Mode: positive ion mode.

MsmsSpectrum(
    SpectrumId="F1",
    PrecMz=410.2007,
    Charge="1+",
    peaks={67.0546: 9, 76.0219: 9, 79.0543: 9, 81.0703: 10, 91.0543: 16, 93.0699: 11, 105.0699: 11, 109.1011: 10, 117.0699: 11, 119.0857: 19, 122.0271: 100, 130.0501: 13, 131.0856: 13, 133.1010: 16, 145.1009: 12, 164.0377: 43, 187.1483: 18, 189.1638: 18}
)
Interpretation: C21H32NO5S+; most likely C21H31NO5S as [M+H]+. No structure assigned. Estimated probability 0.77. Observed at 4.7 min.
Peak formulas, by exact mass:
67.0546 C5H7+
76.0219 C2H6NS+
79.0543 C6H7+
81.0703 C6H9+
91.0543 C7H7+
93.0699 C7H9+
105.0699 C8H9+
109.1011 C8H13+
117.0699 C9H9+
119.0857 C9H11+
122.0271 C3H8NO2S+
130.0501 C5H8NO3+
131.0856 C10H11+
133.1010 C10H13+
145.1009 C11H13+
164.0377 C5H10NO3S+
187.1483 C14H19+
189.1638 C14H21+
Structure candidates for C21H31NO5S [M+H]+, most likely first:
CCCCCC=CC=CC=CC=CC(CC(=O)O)SCC(NC(C)=O)C(=O)O (in silico) 0.20
other 0.80

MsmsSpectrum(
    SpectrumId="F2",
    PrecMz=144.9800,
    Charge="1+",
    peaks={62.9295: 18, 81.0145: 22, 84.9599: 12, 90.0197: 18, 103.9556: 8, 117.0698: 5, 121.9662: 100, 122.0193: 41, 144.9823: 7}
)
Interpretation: Likely inorganic or metal-containing ion. This scan alone may not settle the call. Estimated probability 0.78. Observed at 4.8 min.

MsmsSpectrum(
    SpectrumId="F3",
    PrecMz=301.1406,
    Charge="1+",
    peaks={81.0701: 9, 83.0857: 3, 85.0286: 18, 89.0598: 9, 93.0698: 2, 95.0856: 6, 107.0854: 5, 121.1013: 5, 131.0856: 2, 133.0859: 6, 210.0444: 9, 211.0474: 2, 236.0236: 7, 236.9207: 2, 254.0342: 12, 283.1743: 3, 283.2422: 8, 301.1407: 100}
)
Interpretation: C16H22NaO4+; most likely C16H22O4 as [M+Na]+. No structure assigned. Estimated probability 0.83. Observed at 4.8 min.
Peak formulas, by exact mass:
81.0701 C6H9+
83.0857 C6H11+
85.0286 C4H5O2+
93.0698 C7H9+
95.0856 C7H11+
107.0854 C8H11+
121.1013 C9H13+
131.0856 C10H11+
301.1407 C16H22NaO4+ (precursor)

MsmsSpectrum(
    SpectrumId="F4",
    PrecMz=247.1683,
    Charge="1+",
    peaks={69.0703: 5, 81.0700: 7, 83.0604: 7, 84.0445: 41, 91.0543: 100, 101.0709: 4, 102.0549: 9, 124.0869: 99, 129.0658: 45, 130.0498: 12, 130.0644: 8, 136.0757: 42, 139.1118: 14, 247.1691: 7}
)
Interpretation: Ion formula probably C16H23O2+. Observed at 4.8 min.

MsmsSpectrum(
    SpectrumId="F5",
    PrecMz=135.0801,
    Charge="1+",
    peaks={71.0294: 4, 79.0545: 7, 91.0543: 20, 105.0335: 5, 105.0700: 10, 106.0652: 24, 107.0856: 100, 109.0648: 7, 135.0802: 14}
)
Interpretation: C9H11O+; most likely C9H10O as [M+H]+. No structure assigned. Class: Benzene and substituted derivatives. Estimated probability 0.87. Observed at 4.8 min.
Peak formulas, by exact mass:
79.0545 C6H7+ (loss of C3H4O)
91.0543 C7H7+ (loss of C2H4O)
105.0335 C7H5O+ (loss of C2H6)
105.0700 C8H9+ (loss of CH2O)
107.0856 C8H11+ (loss of CO)
109.0648 C7H9O+ (loss of C2H2)
135.0802 C9H11O+ (precursor)
Structure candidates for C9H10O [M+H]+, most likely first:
3,4-Dimethylbenzaldehyde, Cc1ccc(C=O)cc1C 0.15
2,4-Dimethylbenzaldehyde, Cc1ccc(C=O)c(C)c1 0.07
3,5-Dimethylbenzaldehyde, Cc1cc(C)cc(C=O)c1 0.04
other 0.74

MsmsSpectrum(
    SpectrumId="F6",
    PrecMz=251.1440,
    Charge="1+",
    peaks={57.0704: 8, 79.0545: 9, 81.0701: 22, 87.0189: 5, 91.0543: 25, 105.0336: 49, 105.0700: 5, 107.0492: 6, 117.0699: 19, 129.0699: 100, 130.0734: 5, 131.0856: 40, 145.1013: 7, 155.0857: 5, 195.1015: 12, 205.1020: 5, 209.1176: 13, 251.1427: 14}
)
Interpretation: C18H19O+; most likely C18H18O as [M+H]+. No structure assigned. Estimated probability 0.90. Observed at 4.9 min.
Peak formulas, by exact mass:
57.0704 C4H9+
79.0545 C6H7+
81.0701 C6H9+
91.0543 C7H7+
105.0336 C7H5O+
105.0700 C8H9+
107.0492 C7H7O+
117.0699 C9H9+
129.0699 C10H9+
131.0856 C10H11+
145.1013 C11H13+
155.0857 C12H11+ (loss of C6H8O)
205.1020 C16H13+ (loss of C2H6O)
251.1427 C18H19O+ (precursor)

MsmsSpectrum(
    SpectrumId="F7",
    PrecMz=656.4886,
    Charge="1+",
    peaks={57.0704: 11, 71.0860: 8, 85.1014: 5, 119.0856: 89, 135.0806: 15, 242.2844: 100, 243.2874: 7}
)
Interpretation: Formula candidates: C40H66NO6+ (score 0.79, explains 91%). If C40H66NO6+: assigned ions: 242.2844 C16H36N+, 135.0806 C9H11O+, 119.0856 C9H11+, 85.1014 C6H13+, 71.0860 C5H11+, 57.0704 C4H9+. Observed at 4.9 min.

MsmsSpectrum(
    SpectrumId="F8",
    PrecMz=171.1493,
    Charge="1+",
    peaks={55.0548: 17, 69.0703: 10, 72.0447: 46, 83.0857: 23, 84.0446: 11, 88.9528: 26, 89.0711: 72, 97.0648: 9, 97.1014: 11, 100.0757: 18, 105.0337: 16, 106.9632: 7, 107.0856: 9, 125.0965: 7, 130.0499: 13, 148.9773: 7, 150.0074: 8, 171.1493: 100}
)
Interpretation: C9H19N2O+; most likely C9H18N2O as [M+H]+. No structure assigned. Estimated probability 0.89. Observed at 4.9 min.
Peak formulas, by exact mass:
55.0548 C4H7+
69.0703 C5H9+
72.0447 C3H6NO+ (loss of C6H13N)
83.0857 C6H11+ (loss of C3H8N2O)
84.0446 C4H6NO+ (loss of C5H13N)
89.0711 C3H9N2O+ (loss of C6H10)
97.0648 C6H9O+ (loss of C3H10N2)
97.1014 C7H13+ (loss of C2H6N2O)
100.0757 C5H10NO+ (loss of C4H9N)
107.0856 C8H11+ (loss of CH8N2O)
125.0965 C8H13O+ (loss of CH6N2)
171.1493 C9H19N2O+ (precursor)

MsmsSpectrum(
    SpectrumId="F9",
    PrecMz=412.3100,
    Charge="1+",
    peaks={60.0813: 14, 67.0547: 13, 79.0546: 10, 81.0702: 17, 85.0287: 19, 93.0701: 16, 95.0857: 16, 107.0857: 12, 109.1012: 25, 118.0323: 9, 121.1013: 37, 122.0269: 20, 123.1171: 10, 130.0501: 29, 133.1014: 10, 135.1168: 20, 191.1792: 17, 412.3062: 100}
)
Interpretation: Low-mass fragments fit 135.1168 C10H15+, 133.1014 C10H13+, 130.0501 C5H8NO3+, 123.1171 C9H15+, 121.1013 C9H13+, 109.1012 C8H13+, 107.0857 C8H11+, 95.0857 C7H11+, 93.0701 C7H9+, 85.0287 C4H5O2+, 81.0702 C6H9+, 79.0546 C6H7+, 67.0547 C5H7+, 60.0813 C3H10N+. Observed at 4.9 min.

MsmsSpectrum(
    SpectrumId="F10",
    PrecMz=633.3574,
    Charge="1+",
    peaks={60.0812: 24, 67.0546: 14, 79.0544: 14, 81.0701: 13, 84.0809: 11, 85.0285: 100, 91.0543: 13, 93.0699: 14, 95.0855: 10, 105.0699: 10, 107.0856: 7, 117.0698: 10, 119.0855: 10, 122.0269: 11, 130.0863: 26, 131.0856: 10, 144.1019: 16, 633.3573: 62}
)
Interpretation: Formula candidates: C34H53N2O7S+ (score 0.15, explains 100%). Low-mass fragments fit 131.0856 C10H11+, 130.0863 C6H12NO2+, 119.0855 C9H11+, 117.0698 C9H9+, 107.0856 C8H11+, 105.0699 C8H9+, 95.0855 C7H11+, 93.0699 C7H9+, 91.0543 C7H7+, 85.0285 C4H5O2+, 84.0809 C5H10N+, 81.0701 C6H9+, 79.0544 C6H7+, 67.0546 C5H7+, 60.0812 C3H10N+. Observed at 4.9 min.

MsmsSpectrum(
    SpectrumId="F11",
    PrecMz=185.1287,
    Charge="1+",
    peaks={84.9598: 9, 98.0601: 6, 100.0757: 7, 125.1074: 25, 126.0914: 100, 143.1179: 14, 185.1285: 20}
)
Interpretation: C9H17N2O2+; most likely C9H16N2O2 as [M+H]+. No structure assigned. Estimated probability 0.88. Observed at 4.9 min.
Peak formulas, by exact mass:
98.0601 C5H8NO+ (loss of C4H9NO)
100.0757 C5H10NO+ (loss of C4H7NO)
125.1074 C7H13N2+ (loss of C2H4O2)
126.0914 C7H12NO+ (loss of C2H5NO)
143.1179 C7H15N2O+ (loss of C2H2O)
185.1285 C9H17N2O2+ (precursor)
Structure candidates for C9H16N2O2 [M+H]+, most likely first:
N-[3-(2-oxopyrrolidin-1-yl)propyl]acetamide, CC(=O)NCCCN1CCCC1=O 0.43
other 0.57

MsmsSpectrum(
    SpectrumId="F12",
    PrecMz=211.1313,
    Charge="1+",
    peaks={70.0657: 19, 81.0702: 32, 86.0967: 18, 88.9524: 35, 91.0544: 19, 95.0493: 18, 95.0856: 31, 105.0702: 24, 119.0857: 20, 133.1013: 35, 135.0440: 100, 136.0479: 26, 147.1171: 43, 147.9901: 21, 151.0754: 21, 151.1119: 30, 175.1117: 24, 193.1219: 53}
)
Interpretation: Precursor loses H2O to 193.1219. Low-mass fragments fit 151.1119 C10H15O+, 147.1171 C11H15+, 133.1013 C10H13+, 119.0857 C9H11+, 105.0702 C8H9+, 95.0856 C7H11+, 95.0493 C6H7O+, 91.0544 C7H7+, 86.0967 C5H12N+, 81.0702 C6H9+. Observed at 4.9 min.

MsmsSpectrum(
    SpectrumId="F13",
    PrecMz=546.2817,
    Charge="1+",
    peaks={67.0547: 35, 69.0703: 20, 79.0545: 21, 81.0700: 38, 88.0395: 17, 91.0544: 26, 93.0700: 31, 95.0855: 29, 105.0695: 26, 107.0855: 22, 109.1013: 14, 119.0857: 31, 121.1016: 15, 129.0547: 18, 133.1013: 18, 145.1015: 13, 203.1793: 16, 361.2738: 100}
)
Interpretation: Tentatively the lipid LPS 20:4 (C26H44NO9P, [M+H]+). Estimated probability 0.54. Observed at 5.0 min.
Peak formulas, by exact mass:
67.0547 C5H7+
69.0703 C5H9+
79.0545 C6H7+
81.0700 C6H9+
88.0395 C3H6NO2+
91.0544 C7H7+
93.0700 C7H9+
95.0855 C7H11+
105.0695 C8H9+
107.0855 C8H11+
109.1013 C8H13+
119.0857 C9H11+
121.1016 C9H13+
129.0547 C6H9O3+
133.1013 C10H13+
145.1015 C11H13+
203.1793 C15H23+
361.2738 C23H37O3+

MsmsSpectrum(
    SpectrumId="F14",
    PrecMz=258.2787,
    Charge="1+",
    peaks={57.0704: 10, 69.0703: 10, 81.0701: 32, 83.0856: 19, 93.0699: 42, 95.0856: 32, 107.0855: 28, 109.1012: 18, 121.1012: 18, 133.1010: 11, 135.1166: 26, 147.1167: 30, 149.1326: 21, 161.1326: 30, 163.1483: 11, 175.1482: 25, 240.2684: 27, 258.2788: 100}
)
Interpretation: Composition C16H36NO+; not identified further. This scan alone may not settle the call. Observed at 5.0 min.

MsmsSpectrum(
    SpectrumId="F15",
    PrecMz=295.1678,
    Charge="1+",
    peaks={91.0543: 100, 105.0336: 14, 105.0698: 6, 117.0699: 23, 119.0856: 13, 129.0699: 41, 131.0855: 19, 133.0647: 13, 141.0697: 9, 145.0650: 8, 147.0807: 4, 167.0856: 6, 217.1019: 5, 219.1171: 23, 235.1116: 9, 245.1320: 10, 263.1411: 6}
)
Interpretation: Ion formula probably C20H23O2+. Estimated probability 0.74. Observed at 5.0 min.
Peak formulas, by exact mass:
91.0543 C7H7+
105.0336 C7H5O+
105.0698 C8H9+
117.0699 C9H9+
119.0856 C9H11+
129.0699 C10H9+
131.0855 C10H11+
133.0647 C9H9O+
141.0697 C11H9+
145.0650 C10H9O+
147.0807 C10H11O+
167.0856 C13H11+
217.1019 C17H13+ (loss of C3H10O2)
219.1171 C17H15+ (loss of C3H8O2)
235.1116 C17H15O+ (loss of C3H8O)
245.1320 C19H17+ (loss of CH6O2)
Structure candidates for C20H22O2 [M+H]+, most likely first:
uab-30, CC(=CC=CC(C)=CC(=O)O)C=C1CCCc2ccccc21 0.10
other 0.90

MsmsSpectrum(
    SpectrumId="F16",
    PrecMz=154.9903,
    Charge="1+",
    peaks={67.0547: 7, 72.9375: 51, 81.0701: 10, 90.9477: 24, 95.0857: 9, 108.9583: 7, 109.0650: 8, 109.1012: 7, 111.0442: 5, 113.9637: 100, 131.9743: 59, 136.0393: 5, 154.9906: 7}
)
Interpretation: Likely inorganic or metal-containing ion. Estimated probability 0.80. Observed at 5.0 min.

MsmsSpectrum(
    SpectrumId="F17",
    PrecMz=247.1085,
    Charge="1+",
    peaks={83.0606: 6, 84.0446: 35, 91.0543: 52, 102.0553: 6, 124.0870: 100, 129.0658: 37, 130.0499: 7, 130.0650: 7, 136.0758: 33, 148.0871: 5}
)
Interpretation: Likely Antineoplaston A10, O=C1CCC(NC(=O)Cc2ccccc2)C(=O)N1 (C13H14N2O3, [M+H]+). Class: Carboxylic acids and derivatives. Estimated probability 0.77. Observed at 5.0 min.
Peak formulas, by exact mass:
83.0606 C4H7N2+
84.0446 C4H6NO+
91.0543 C7H7+ benzyl/tropylium
102.0553 C4H8NO2+
129.0658 C5H9N2O2+ (*NC1CCC(=O)NC1=O)
130.0499 C5H8NO3+
130.0650 C9H8N+
136.0758 C8H10NO+ (*NC(=O)Cc1ccccc1)
Structure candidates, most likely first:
Antineoplaston A10, O=C1CCC(NC(=O)Cc2ccccc2)C(=O)N1 as [M+H]+ 0.77
Phenylacetylglutamine, NC(=O)CCC(NC(=O)Cc1ccccc1)C(=O)O as [M+H-H2O]+ 0.14
other 0.09

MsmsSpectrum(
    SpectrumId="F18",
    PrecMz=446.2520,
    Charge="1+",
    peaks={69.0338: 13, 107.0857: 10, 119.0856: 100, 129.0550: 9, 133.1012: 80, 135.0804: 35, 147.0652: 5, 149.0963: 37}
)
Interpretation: C25H36NO6+; most likely C25H32O6 as [M+NH4]+. No structure assigned. Estimated probability 0.80. Observed at 5.0 min.
Peak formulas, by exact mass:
69.0338 C4H5O+
107.0857 C8H11+
119.0856 C9H11+
129.0550 C6H9O3+
133.1012 C10H13+
135.0804 C9H11O+
147.0652 C6H11O4+
149.0963 C10H13O+
Structure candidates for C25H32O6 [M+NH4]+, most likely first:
Cc1ccc(C2OC3COC(c4ccc(C(C)C)cc4)OC3C(C(O)CO)O2)cc1C 0.12
Cc1ccc(C2OCC3OC(c4ccc(C(C)C)cc4)OC(C(O)CO)C3O2)cc1C 0.04
other 0.84

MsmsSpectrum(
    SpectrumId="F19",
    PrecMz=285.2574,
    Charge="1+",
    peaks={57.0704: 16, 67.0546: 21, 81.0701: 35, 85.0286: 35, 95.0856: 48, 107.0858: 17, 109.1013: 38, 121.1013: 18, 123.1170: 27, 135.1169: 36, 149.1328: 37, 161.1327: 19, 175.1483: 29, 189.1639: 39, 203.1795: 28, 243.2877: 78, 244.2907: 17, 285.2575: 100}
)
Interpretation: Low-mass fragments fit 161.1327 C12H17+, 149.1328 C11H17+, 135.1169 C10H15+, 123.1170 C9H15+, 121.1013 C9H13+, 109.1013 C8H13+, 107.0858 C8H11+, 95.0856 C7H11+, 85.0286 C4H5O2+, 81.0701 C6H9+, 67.0546 C5H7+, 57.0704 C4H9+. Observed at 5.0 min.

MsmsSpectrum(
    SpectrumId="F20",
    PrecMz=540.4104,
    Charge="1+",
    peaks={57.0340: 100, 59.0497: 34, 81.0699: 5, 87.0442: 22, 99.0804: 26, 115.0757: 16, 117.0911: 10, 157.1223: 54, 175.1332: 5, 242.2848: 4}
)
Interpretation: C27H58NO9+; most likely C27H54O9 as [M+NH4]+. No structure assigned. Class: Organooxygen compounds. Estimated probability 0.88. Observed at 5.0 min.
Peak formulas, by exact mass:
57.0340 C3H5O+
59.0497 C3H7O+
81.0699 C6H9+
87.0442 C4H7O2+
99.0804 C6H11O+
115.0757 C6H11O2+
117.0911 C6H13O2+
157.1223 C9H17O2+
175.1332 C9H19O3+
242.2848 C16H36N+
Structure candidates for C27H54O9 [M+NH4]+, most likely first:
C=CCOCC(C)OCC(C)OCC(C)OCC(C)OCC(C)OCC(C)OCC(C)OCC(C)O (in silico) 0.19
C=CCOC(C)COC(C)COC(C)COC(C)COC(C)COC(C)COC(C)COC(C)CO (in silico) 0.03
other 0.78

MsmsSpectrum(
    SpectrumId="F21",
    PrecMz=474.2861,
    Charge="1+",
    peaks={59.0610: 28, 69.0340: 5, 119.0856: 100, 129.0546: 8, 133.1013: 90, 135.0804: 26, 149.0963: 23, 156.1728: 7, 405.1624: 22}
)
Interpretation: Ion formula probably C27H40NO6+. Estimated probability 0.81. Observed at 5.1 min.
Peak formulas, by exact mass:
69.0340 C4H5O+
119.0856 C9H11+
129.0546 C6H9O3+
133.1013 C10H13+
135.0804 C9H11O+
149.0963 C10H13O+

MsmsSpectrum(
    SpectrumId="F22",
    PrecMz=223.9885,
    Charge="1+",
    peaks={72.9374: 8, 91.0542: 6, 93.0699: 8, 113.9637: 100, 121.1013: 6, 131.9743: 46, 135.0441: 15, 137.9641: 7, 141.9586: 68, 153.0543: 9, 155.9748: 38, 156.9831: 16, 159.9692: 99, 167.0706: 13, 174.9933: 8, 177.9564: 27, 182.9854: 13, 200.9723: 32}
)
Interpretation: Likely inorganic or metal-containing ion. Estimated probability 0.80. Observed at 5.1 min.

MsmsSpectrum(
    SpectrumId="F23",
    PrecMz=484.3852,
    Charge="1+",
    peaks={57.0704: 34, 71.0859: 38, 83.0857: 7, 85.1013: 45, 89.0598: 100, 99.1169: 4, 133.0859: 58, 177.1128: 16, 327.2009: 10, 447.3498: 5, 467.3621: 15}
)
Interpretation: [M+NH4]+ of C24H50O8; a weak lead is CCCCCCCCCCOCCOCCOCCOCCOCCOCCOCCO or something close to it. Estimated probability 0.67. Observed at 5.1 min.
Peak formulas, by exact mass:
57.0704 C4H9+
71.0859 C5H11+
83.0857 C6H11+
85.1013 C6H13+
89.0598 C4H9O2+
99.1169 C7H15+
133.0859 C6H13O3+
177.1128 C8H17O4+
327.2009 C14H31O8+
Structure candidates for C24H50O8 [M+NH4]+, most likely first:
CCCCCCCCCCOCCOCCOCCOCCOCCOCCOCCO 0.67
other 0.33

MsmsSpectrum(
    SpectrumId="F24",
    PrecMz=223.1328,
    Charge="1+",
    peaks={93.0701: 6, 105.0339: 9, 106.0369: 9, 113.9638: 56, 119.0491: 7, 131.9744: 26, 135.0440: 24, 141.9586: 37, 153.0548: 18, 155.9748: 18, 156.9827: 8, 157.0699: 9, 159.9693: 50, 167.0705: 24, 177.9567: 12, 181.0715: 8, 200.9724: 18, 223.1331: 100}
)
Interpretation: Composition C13H19O3+; not identified further. This scan alone may not settle the call. Much of the strong signal is not assigned to this ion. Observed at 5.1 min.

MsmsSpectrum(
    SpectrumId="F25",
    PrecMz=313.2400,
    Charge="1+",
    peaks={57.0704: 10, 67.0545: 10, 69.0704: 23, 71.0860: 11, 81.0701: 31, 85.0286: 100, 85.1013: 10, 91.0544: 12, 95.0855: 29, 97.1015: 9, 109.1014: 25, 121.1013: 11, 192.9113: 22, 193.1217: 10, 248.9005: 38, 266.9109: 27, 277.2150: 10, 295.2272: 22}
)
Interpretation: Low-mass fragments fit 121.1013 C9H13+, 109.1014 C8H13+, 97.1015 C7H13+, 95.0855 C7H11+, 91.0544 C7H7+, 85.1013 C6H13+, 85.0286 C4H5O2+, 81.0701 C6H9+, 71.0860 C5H11+, 69.0704 C5H9+, 67.0545 C5H7+, 57.0704 C4H9+. Observed at 5.1 min.

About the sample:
Species: Homo sapiens
Acquired on: Q Exactive
This injection: method: C18 positive ESI, Q Exactive; clinical group: healthy; material: urine; extract: methanol
Data set: Amerindians UrbanizationGradient
Accession: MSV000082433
